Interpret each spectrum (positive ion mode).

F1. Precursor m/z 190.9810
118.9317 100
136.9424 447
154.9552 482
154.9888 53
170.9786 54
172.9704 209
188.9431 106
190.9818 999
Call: Reads as inorganic or metal-containing ion. Confidence 0.80. Retention time: 5.7 min.

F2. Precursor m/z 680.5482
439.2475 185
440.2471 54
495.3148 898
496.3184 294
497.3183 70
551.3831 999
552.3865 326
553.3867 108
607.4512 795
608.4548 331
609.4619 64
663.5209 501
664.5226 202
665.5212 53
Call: Neutral losses: NH3 to 663.5209. Formula candidates: C35H74N3O9+ (89% of fragment height). Retention time: 13.5 min.

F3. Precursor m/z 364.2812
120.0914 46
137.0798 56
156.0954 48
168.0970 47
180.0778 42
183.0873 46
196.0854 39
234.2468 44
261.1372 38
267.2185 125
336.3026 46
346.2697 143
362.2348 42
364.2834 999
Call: Neutral losses: H2O to 346.2697. Formula candidates: C17H38N3O5+ (50% of fragment height). Retention time: 12.9 min.

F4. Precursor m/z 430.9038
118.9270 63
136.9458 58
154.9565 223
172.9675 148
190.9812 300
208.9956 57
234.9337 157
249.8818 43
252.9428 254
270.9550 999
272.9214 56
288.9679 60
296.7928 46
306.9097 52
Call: Reads as inorganic or metal-containing ion. Confidence 0.80. Retention time: 5.7 min.

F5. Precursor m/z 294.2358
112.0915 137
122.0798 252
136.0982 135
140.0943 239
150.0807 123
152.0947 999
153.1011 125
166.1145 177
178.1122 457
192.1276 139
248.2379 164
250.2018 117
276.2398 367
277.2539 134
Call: By mass alone: 122.0798 C4H12NO3+. Retention time: 19.0 min.

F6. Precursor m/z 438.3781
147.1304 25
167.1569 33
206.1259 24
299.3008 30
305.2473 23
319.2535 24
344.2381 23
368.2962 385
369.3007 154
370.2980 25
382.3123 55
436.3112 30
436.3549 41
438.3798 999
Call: Neutral losses: C4H8 to 382.3123. Formula candidates: C30H48NO+ (41% of fragment height). Retention time: 11.3 min.

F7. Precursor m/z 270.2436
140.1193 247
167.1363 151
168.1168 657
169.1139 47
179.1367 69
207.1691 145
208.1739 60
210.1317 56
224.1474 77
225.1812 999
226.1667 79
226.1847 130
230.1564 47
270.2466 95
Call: Ion formula probably C16H32NO2+. A better scan would help confirm this. Much of the strong signal is not assigned to this ion. Retention time: 12.6 min.

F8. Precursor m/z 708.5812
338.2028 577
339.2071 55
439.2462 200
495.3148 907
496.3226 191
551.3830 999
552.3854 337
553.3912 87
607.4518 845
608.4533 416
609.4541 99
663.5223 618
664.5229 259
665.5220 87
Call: Neutral losses: C2H7N to 663.5223. Formula candidates: C42H78NO7+ (85% of fragment height). Retention time: 13.5 min.

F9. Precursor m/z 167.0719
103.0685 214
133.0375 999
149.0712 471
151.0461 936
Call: Ion formula probably C9H11O3+. A better scan would help confirm this. Much of the strong signal is not assigned to this ion. Retention time: 18.5 min.

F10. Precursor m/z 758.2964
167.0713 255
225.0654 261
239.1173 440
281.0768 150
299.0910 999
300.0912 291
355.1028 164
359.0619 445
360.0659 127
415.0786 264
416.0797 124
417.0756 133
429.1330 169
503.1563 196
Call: Formula candidates: C45H44NO10+ (93% of fragment height). Retention time: 13.4 min.

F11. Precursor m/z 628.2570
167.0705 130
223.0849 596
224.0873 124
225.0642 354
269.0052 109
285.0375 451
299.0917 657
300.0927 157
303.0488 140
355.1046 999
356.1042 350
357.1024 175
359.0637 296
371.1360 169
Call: Formula candidates: C36H38NO9+ (97% of fragment height). Retention time: 12.5 min.

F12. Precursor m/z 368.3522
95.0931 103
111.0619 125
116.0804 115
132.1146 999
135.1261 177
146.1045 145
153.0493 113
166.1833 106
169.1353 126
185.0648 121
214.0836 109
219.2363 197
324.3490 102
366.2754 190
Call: By mass alone: 132.1146 C5H14N3O+. Retention time: 13.2 min.

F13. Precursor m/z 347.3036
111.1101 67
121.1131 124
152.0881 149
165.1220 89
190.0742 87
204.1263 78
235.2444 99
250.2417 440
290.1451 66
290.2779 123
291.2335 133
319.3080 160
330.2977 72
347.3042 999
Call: Neutral losses: CO to 319.3080. By mass alone: 165.1220 C6H17N2O3+. Retention time: 11.8 min.

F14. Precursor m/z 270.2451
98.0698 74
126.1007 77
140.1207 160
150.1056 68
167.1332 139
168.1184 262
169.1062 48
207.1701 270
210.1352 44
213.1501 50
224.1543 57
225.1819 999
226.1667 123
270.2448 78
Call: Ion formula probably C16H32NO2+. A better scan would help confirm this. Much of the strong signal is not assigned to this ion. Retention time: 13.2 min.

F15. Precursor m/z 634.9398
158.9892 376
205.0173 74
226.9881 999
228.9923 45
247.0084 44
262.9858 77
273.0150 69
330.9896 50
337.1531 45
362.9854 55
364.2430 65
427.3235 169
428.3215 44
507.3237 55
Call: Reads as inorganic or metal-containing ion. A better scan would help confirm this. Confidence 0.78. Retention time: 20.2 min.

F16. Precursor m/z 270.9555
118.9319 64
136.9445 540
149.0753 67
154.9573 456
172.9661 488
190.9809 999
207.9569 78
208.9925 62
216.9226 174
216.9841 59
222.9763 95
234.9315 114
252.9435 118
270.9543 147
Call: Reads as inorganic or metal-containing ion. Confidence 0.80. Retention time: 5.6 min.

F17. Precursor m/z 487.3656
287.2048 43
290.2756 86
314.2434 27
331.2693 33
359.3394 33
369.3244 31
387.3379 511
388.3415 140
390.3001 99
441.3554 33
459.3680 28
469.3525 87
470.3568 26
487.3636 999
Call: Neutral losses: H2O to 469.3525. Formula candidates: C28H47N4O3+ (87% of fragment height). Retention time: 10.9 min.

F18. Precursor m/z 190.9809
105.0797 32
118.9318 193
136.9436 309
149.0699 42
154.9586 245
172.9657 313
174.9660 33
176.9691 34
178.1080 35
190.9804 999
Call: Reads as inorganic or metal-containing ion. Confidence 0.80. Retention time: 5.6 min.

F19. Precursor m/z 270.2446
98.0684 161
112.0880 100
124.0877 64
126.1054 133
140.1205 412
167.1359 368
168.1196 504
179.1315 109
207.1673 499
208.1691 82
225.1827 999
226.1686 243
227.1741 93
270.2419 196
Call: Ion formula probably C16H32NO2+. A better scan would help confirm this. Much of the strong signal is not assigned to this ion. Retention time: 13.8 min.

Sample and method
Organism listed for the study: Colostethus panamansis
Instrument: maXis
Study design: Bacterial isolates cultured from the skin of Panamanian rocket frogs were extracted and profiled by LC-MS/MS to map metabolites onto a 3D frog model. Isolates come from dorsal and ventral body regions of four frogs. Controls include an R2A medium blank and pure compounds.
This injection: extract: ethyl acetate; medium: R2A broth; setting: dorsal skin
Dataset: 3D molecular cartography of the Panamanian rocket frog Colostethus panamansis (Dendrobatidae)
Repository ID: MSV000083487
